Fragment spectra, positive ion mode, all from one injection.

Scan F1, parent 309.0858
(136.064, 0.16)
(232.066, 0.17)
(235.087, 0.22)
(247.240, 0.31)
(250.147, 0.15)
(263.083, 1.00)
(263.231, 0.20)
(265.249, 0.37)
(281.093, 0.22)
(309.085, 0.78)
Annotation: Ion formula C17H13N2O4+; adduct and structure open. A better scan would help confirm this. RT = 4.0 min

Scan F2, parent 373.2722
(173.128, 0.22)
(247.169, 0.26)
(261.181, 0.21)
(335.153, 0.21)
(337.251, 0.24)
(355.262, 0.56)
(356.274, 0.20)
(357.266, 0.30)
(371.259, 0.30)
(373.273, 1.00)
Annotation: Tentative composition C24H37O3+. Much of the strong signal is not assigned to this ion. RT = 4.4 min

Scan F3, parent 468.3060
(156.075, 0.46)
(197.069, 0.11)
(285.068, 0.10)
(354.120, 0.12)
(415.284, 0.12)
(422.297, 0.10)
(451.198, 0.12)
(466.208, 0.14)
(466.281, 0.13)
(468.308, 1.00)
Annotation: Tentative composition C24H42N3O6+. A better scan would help confirm this. RT = 4.0 min

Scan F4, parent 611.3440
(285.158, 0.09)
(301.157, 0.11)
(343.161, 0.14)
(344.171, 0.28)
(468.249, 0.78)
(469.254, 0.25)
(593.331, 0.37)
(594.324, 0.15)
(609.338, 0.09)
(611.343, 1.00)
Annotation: C33H47N4O7+; most likely C33H46N4O7 as [M+H]+. No structure assigned. Class: Tetrapyrroles and derivatives. A better scan would help confirm this. Estimated probability 0.91. RT = 3.9 min.
Possible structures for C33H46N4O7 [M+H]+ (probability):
- CCC1C(C=C2NC(Cc3[nH]c(CC4NC(=O)C(C(C)O)=C4C)c(C)c3CCC(=O)O)=C(CCC(=O)O)C2C)NC(=O)C1C: 6%
- CC=C1C(O)NC(Cc2[nH]c(C=c3[nH]c(=C(O)C4NC(=O)C(C)C4CC)c(C)c3CCC(=O)O)c(CCC(=O)O)c2C)C1C: 5%
- not listed: 89%
Peak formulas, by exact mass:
- 343.161 = C14H23N4O6+
- 344.171 = C16H26NO7+
- 593.331 = C33H45N4O6+ (loss of H2O)
- 594.324 = C33H44N3O7+ (loss of NH3)

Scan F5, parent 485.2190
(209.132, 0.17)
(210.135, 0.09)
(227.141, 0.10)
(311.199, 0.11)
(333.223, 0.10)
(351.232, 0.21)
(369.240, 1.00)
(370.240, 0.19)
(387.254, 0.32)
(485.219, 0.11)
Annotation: Ion formula C24H37O8S+; adduct and structure open. Much of the strong signal is not assigned to this ion. RT = 4.4 min

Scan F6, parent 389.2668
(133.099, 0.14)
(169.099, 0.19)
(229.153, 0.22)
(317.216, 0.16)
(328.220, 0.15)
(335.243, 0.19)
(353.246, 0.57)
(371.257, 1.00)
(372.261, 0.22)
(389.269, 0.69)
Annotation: Tentative composition C24H37O4+. RT = 4.3 min

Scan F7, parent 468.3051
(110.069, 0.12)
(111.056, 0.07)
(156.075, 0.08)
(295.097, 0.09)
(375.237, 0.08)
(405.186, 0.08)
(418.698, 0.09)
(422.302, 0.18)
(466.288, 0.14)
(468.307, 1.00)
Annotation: Tentative composition C24H42N3O6+. A better scan would help confirm this. RT = 3.8 min

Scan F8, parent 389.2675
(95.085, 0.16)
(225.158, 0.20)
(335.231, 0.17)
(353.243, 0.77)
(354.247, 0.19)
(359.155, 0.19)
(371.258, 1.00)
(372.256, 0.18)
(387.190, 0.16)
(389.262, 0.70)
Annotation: Precursor loses H2O to 371.258. Ranked ion formulas (unconfirmed): C19H37N2O6+ (score 0.10, explains 69%). RT = 4.3 min

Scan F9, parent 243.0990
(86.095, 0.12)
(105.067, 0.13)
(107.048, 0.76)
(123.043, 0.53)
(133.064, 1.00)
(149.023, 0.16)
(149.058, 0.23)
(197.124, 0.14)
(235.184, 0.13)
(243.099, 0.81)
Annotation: By mass alone: 86.095 C5H12N+. Ranked ion formulas (unconfirmed): C10H15N2O5+ (score 0.12, explains 65%). RT = 4.4 min

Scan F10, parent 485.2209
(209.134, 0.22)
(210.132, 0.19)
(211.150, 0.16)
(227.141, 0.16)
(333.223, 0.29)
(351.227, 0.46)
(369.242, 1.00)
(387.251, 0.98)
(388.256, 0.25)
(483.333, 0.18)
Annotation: Tentative composition C24H37O8S+. Class: Steroids and steroid derivatives. Estimated probability 0.89. RT = 4.4 min.
Peak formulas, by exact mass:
- 227.141 = C16H19O+
- 333.223 = C21H33OS+ (loss of C3H4O7)
- 369.242 = C21H37O3S+ (loss of C3O5)
- 387.251 = C24H35O4+ (loss of H2O4S)

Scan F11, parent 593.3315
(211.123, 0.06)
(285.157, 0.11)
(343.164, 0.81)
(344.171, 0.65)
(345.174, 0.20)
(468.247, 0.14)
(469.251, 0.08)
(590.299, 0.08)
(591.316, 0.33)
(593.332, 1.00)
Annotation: C33H45N4O6+; most likely C33H44N4O6 as [M+H]+. No structure assigned. Class: Tetrapyrroles and derivatives. Estimated probability 0.84. RT = 4.1 min.
Possible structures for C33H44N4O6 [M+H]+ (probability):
- CCC1=C(C)C(=O)NC1CC1=NC(=Cc2[nH]c(CC3NC(=O)C(CC)C3C)c(C)c2CCC(=O)O)C(CCC(=O)O)=C1C (in silico): 12%
- CCC=C(C)C(Cc1[nH]c(C=C2N=C(CC3NC(=O)C(C)=C3CC)C(C)=C2CCC(=O)O)c(CCC(=O)O)c1C)NC=O: 4%
- not listed: 84%
Peak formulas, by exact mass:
- 211.123 = C14H15N2+
- 468.247 = C26H34N3O5+ (loss of C7H11NO)
- 469.251 = C30H33N2O3+ (loss of C3H12N2O3)
- 593.332 = C33H45N4O6+ precursor

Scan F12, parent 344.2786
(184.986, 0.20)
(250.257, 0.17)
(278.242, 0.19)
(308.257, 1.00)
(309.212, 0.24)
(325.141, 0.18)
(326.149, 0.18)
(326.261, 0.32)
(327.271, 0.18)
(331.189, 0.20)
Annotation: Ion formula C19H38NO4+; adduct and structure open. A better scan would help confirm this. Much of the strong signal is not assigned to this ion. RT = 4.1 min

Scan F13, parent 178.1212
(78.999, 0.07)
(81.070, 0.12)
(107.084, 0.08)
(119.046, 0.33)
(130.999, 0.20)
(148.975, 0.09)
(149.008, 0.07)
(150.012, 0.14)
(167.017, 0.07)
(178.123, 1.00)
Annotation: Ion formula C11H16NO+; adduct and structure open. A better scan would help confirm this. RT = 3.9 min

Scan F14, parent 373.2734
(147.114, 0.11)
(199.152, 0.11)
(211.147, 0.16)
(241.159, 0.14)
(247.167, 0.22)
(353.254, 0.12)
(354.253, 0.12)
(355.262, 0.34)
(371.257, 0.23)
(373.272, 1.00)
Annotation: Tentative composition C24H37O3+. RT = 4.4 min

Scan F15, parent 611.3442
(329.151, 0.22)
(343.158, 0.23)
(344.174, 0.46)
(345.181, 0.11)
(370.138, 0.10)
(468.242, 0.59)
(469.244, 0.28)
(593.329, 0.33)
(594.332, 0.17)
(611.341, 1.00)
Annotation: C33H47N4O7+; most likely C33H46N4O7 as [M+H]+. No structure assigned. Class: Tetrapyrroles and derivatives. A better scan would help confirm this. Estimated probability 0.87. RT = 3.8 min.
Possible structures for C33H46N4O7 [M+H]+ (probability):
- CCC1C(C=C2NC(Cc3[nH]c(CC4NC(=O)C(C(C)O)=C4C)c(C)c3CCC(=O)O)=C(CCC(=O)O)C2C)NC(=O)C1C: 5%
- CC=C1C(O)NC(Cc2[nH]c(C=c3[nH]c(=C(O)C4NC(=O)C(C)C4CC)c(C)c3CCC(=O)O)c(CCC(=O)O)c2C)C1C: 5%
- not listed: 90%
Peak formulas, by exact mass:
- 343.158 = C14H23N4O6+
- 344.174 = C22H22N3O+
- 370.138 = C19H20N3O5+
- 593.329 = C33H45N4O6+ (loss of H2O)
- 611.341 = C33H47N4O7+ precursor

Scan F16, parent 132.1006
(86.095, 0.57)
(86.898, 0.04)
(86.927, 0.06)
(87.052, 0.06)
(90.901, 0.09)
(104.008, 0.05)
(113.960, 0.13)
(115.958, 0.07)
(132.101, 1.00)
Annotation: Tentative composition C6H14NO2+. A better scan would help confirm this. RT = 3.9 min

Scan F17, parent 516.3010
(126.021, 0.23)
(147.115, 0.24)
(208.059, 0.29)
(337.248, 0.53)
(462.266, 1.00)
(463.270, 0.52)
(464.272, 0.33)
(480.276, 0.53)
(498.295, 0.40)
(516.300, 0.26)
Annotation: Likely Taurocholic acid, CC(CCC(=O)NCCS(=O)(=O)O)C1CCC2C3C(O)CC4CC(O)CCC4(C)C3CC(O)C12C or a close isomer (C26H45NO7S, [M+H]+). Class: Steroids and steroid derivatives. Estimated probability 0.81. RT = 4.6 min.
Possible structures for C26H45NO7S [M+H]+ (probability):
- Taurocholic acid, CC(CCC(=O)NCCS(=O)(=O)O)C1CCC2C3C(O)CC4CC(O)CCC4(C)C3CC(O)C12C: 17%
- CC(CCC(=O)NCCS(=O)(=O)O)C1CCC2C3(O)CCC4CC(O)CCC4(C)C3CC(O)C12C: 12%
- taurohyocholic acid, CC(CCC(=O)NCCS(=O)(=O)O)C1CCC2C3C(O)C(O)C4CC(O)CCC4(C)C3CCC12C: 6%
- CC(CCC(=O)NCCS(=O)(=O)O)C1CCC2C3C(O)CC4CC(O)CCC4(C)C3C(O)CC12C: 4%
- not listed: 61%
Peak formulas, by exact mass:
- 126.021 = C2H8NO3S+
- 147.115 = C11H15+
- 208.059 = C10H10NO4+
- 462.266 = C26H40NO4S+ (loss of 3 H2O)
- 463.270 = C23H43O7S+ (loss of C3H3N)
- 464.272 = C22H42NO7S+ (loss of C4H4)
- 480.276 = C26H42NO5S+ (loss of 2 H2O)
- 516.300 = C26H46NO7S+ precursor

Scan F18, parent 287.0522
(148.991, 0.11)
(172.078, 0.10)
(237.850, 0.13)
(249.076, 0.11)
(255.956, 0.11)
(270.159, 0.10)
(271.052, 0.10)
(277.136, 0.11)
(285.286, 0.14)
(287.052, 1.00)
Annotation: Tentative composition C15H11O6+. A better scan would help confirm this. RT = 3.9 min

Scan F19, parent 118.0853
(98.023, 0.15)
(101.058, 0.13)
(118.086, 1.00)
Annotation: Tentative composition C5H12NO2+. RT = 3.9 min

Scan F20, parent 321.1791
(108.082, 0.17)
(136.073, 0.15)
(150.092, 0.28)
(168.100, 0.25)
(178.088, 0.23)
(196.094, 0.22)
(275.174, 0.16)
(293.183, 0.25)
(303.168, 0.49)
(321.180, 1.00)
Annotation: C17H25N2O4+; most likely C17H24N2O4 as [M+H]+. No structure assigned. Estimated probability 0.89. RT = 3.8 min.
Peak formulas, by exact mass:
- 108.082 = C7H10N+
- 150.092 = C9H12NO+ (loss of C8H13NO3)
- 168.100 = C9H14NO2+ (loss of C8H11NO2)
- 178.088 = C10H12NO2+ (loss of C7H13NO2)
- 275.174 = C16H23N2O2+ (loss of CH2O2)
- 293.183 = C16H25N2O3+ (loss of CO)
- 303.168 = C17H23N2O3+ (loss of H2O)
- 321.180 = C17H25N2O4+ precursor

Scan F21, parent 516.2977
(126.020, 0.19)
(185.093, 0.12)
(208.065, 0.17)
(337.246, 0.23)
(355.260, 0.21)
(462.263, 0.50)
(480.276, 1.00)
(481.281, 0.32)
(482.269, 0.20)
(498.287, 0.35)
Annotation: Likely taurohyocholic acid, CC(CCC(=O)NCCS(=O)(=O)O)C1CCC2C3C(O)C(O)C4CC(O)CCC4(C)C3CCC12C or a close isomer (C26H45NO7S, [M+H]+). Class: Steroids and steroid derivatives. Estimated probability 0.73. RT = 4.1 min.
Possible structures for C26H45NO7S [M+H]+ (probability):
- taurohyocholic acid, CC(CCC(=O)NCCS(=O)(=O)O)C1CCC2C3C(O)C(O)C4CC(O)CCC4(C)C3CCC12C: 22%
- CC(CCC(=O)NCCS(=O)(=O)O)C1CCC2C3(O)CCC4CC(O)CCC4(C)C3CC(O)C12C: 4%
- not listed: 74%
Peak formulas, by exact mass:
- 126.020 = C5H4NO3+
- 208.065 = C7H14NO4S+
- 355.260 = C24H35O2+ (loss of C2H11NO5S)
- 480.276 = C26H42NO5S+ (loss of 2 H2O)
- 498.287 = C26H44NO6S+ (loss of H2O)

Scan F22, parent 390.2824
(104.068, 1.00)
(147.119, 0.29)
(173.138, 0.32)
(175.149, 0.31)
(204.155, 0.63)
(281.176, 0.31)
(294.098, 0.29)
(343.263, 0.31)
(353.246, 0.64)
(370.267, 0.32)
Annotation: Unknown. RT = 4.0 min

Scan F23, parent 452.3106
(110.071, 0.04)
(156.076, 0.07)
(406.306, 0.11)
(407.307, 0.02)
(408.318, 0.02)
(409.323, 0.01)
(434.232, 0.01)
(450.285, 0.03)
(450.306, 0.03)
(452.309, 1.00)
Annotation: C24H42N3O5+; most likely C24H41N3O5 as [M+H]+. No structure assigned. A better scan would help confirm this. Estimated probability 0.71. RT = 4.3 min.
Peak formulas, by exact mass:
- 110.071 = C5H8N3+
- 156.076 = C6H10N3O2+
- 406.306 = C23H40N3O3+ (loss of CH2O2)
- 408.318 = C23H42N3O3+ (loss of CO2)
- 452.309 = C24H42N3O5+ precursor

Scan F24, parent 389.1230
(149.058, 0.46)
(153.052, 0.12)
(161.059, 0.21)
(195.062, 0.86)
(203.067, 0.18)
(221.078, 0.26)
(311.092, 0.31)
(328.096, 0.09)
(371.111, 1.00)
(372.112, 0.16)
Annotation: Ion formula C20H21O8+; adduct and structure open. A better scan would help confirm this. Much of the strong signal is not assigned to this ion. RT = 3.9 min

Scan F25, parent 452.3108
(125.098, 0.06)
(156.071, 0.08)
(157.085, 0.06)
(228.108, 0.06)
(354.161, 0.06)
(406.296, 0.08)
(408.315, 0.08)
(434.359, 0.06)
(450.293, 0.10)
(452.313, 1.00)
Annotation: Tentative composition C24H42N3O5+. A better scan would help confirm this. RT = 4.4 min

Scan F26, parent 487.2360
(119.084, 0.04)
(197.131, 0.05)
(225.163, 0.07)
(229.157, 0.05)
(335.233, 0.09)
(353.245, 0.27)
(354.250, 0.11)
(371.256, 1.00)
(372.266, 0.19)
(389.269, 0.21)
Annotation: Tentative composition C24H39O8S+. A better scan would help confirm this. Much of the strong signal is not assigned to this ion. RT = 4.7 min

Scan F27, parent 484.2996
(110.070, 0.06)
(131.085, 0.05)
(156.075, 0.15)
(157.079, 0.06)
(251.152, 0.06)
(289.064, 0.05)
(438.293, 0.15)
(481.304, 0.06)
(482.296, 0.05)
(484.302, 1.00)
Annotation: Precursor loses CH2O2 to 438.293. RT = 3.8 min

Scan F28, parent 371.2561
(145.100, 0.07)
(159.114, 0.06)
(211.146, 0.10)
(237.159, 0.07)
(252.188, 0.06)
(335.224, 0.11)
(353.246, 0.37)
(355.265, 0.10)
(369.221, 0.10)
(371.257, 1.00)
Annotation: Tentative composition C24H35O3+. Estimated probability 0.71. RT = 4.7 min.
Peak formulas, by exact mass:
- 145.100 = C11H13+
- 211.146 = C16H19+ (loss of C8H16O3)
- 353.246 = C24H33O2+ (loss of H2O)
- 371.257 = C24H35O3+ precursor

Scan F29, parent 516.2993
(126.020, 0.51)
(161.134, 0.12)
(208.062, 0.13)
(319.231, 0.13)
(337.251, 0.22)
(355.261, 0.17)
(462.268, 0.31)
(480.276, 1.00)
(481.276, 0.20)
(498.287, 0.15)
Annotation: [M+H]+ of C26H45NO7S; a weak lead is taurohyocholic acid, CC(CCC(=O)NCCS(=O)(=O)O)C1CCC2C3C(O)C(O)C4CC(O)CCC4(C)C3CCC12C or something close to it. Class: Steroids and steroid derivatives. Estimated probability 0.55. RT = 4.1 min.
Possible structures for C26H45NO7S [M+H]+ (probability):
- taurohyocholic acid, CC(CCC(=O)NCCS(=O)(=O)O)C1CCC2C3C(O)C(O)C4CC(O)CCC4(C)C3CCC12C: 22%
- CC(CCC(=O)NCCS(=O)(=O)O)C1CCC2C3(O)CCC4CC(O)CCC4(C)C3CC(O)C12C: 5%
- CC(CCC(=O)NCCS(=O)(=O)O)C1CCC2C3C(O)CC4CC(O)CCC4(C)C3(O)CCC12C: 3%
- CC(CCC(=O)NCCS(=O)(=O)O)C1CCC2(O)C3C(O)CC4CC(O)CCC4(C)C3CCC12C: 3%
- not listed: 67%
Peak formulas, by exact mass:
- 126.020 = C5H4NO3+
- 161.134 = C9H21S+
- 319.231 = C17H35O3S+ (loss of C9H11NO4)
- 337.251 = C24H33O+ (loss of C2H13NO6S)
- 355.261 = C24H35O2+ (loss of C2H11NO5S)
- 462.268 = C26H40NO4S+ (loss of 3 H2O)
- 480.276 = C26H42NO5S+ (loss of 2 H2O)
- 498.287 = C26H44NO6S+ (loss of H2O)

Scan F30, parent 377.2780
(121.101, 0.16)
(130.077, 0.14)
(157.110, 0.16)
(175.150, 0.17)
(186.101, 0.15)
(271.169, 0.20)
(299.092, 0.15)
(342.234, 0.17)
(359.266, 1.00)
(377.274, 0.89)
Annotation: Precursor loses H2O to 359.266. Ranked ion formulas (unconfirmed): C22H37N2O3+ (score 0.72, explains 50%). The first would be C22H36N2O3 as [M+H]+. If C22H37N2O3+: assigned ions: 359.266 C22H35N2O2+, 175.150 C13H19+, 121.101 C9H13+. RT = 4.7 min

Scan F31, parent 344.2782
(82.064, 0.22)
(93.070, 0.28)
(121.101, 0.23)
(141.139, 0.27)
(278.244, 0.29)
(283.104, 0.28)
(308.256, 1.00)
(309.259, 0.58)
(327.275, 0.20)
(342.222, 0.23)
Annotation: Tentative composition C19H38NO4+. Much of the strong signal is not assigned to this ion. RT = 4.1 min

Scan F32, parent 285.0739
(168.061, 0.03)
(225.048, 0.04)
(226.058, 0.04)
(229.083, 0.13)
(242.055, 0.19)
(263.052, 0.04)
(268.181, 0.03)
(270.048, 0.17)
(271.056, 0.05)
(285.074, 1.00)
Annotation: Tentative composition C16H13O5+. RT = 3.9 min

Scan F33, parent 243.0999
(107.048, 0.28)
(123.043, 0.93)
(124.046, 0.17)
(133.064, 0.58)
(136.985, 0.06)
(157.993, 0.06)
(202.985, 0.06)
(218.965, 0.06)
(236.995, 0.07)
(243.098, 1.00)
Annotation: Ranked ion formulas (unconfirmed): C10H16ClN4O+ (score 0.09, explains 56%). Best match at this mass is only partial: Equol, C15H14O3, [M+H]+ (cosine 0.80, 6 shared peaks). RT = 4.4 min

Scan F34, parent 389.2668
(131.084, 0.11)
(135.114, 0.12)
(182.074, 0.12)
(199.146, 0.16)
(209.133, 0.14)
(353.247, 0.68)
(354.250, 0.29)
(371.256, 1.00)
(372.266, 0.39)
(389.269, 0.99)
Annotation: Tentative composition C24H37O4+. Estimated probability 0.86. RT = 4.6 min.
Possible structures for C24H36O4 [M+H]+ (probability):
- 3,12-Diketocholanic acid, CC(CCC(=O)O)C1CCC2C3CCC4CC(=O)CCC4(C)C3CC(=O)C12C: 21%
- not listed: 79%
Peak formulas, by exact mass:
- 131.084 = C10H11+
- 199.146 = C15H19+ (loss of C9H18O4)
- 209.133 = C16H17+ (loss of C8H20O4)
- 353.247 = C24H33O2+ (loss of 2 H2O)
- 371.256 = C24H35O3+ (loss of H2O)
- 389.269 = C24H37O4+ precursor

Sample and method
Sample origin: Mus musculus
Acquired on: maXis
Study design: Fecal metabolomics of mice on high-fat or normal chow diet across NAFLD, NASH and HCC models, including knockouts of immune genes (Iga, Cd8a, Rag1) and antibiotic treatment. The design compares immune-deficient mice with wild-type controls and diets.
Genotype: wild type
Antibiotics: none
Strain: C57Bl/6
Time: 11 months
Material: feces
Extract: ethanol-water (9:1)
Method: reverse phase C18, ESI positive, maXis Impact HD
Treatment: normal chow diet
Health: NASH,lean, adenomas
Data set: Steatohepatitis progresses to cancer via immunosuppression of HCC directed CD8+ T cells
